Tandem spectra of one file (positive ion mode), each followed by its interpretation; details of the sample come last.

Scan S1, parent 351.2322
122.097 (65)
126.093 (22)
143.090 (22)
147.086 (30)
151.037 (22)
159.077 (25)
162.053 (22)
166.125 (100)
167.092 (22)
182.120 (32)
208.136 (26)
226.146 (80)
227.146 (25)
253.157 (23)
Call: Small ions: 122.097 C8H12N+. No confident formula. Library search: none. Elutes at 320 s.

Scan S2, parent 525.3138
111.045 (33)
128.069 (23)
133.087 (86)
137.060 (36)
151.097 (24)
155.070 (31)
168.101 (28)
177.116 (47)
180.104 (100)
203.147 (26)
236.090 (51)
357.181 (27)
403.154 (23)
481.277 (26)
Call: Small ions: 111.045 C6H7O2+. No confident formula. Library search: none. Elutes at 314 s.

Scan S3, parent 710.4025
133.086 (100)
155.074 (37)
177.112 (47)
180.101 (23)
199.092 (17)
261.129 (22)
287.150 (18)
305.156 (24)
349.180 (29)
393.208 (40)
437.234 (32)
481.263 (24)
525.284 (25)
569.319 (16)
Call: No confident formula. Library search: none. Elutes at 303 s.

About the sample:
Organisms in the study include: Homo sapiens, Rattus norvegicus
MS platform: maXis
Preparation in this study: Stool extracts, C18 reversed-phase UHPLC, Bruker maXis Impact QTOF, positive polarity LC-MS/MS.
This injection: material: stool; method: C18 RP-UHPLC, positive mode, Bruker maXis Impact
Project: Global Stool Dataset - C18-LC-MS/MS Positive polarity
Keywords: Stool
